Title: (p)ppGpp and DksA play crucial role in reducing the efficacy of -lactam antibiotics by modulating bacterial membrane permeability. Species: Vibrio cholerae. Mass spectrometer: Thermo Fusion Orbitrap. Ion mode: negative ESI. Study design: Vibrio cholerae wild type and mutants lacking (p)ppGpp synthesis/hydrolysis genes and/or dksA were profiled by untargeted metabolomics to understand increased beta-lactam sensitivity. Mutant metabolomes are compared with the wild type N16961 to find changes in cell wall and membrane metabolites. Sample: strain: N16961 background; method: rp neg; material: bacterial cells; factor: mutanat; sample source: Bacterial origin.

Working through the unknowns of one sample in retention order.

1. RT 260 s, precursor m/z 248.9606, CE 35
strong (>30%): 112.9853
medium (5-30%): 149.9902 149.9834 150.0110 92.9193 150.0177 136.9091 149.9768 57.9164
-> Reads as inorganic or metal-containing ion.

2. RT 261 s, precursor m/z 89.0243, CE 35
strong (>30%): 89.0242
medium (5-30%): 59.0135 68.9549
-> Likely formula C3H6O3 ([M-H]-, ion C3H5O3-). A better scan would help confirm this.
Annotated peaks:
- 59.0135 = C2H3O2- loss of CH2O
- 89.0242 = C3H5O3- precursor
Possible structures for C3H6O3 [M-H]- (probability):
- Lactic acid, CC(O)C(=O)O (0.30)
- Glyceraldehyde, O=CC(O)CO (0.21)
- other (0.49)

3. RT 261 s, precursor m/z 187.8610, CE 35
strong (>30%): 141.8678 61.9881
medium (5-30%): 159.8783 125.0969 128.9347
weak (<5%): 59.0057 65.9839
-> Reads as inorganic or metal-containing ion.

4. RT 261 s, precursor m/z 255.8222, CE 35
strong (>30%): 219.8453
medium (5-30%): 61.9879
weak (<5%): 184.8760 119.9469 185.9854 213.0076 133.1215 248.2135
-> Reads as inorganic or metal-containing ion.

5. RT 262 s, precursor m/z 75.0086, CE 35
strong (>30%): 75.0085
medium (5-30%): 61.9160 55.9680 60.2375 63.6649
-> The ion is C2H3O3-. A better scan would help confirm this.

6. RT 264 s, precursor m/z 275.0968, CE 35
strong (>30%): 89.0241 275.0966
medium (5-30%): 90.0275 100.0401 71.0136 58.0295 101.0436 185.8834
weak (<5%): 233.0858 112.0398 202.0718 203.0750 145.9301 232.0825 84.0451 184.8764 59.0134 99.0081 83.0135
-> Likely formula C11H17NO7 ([M-H]-, ion C11H16NO7-). The selected precursor is its M+1 isotope peak.

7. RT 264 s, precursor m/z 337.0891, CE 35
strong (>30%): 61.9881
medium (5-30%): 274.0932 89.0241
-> Best ion formula, uncertain: C11H17N2O10-.
Annotated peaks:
- 89.0241 = C3H5O3-

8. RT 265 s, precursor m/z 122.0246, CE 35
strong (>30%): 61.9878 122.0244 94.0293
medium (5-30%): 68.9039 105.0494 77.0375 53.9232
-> Best ion formula, uncertain: C6H4NO2-. A better scan would help confirm this. Much of the strong signal is not assigned to this ion.
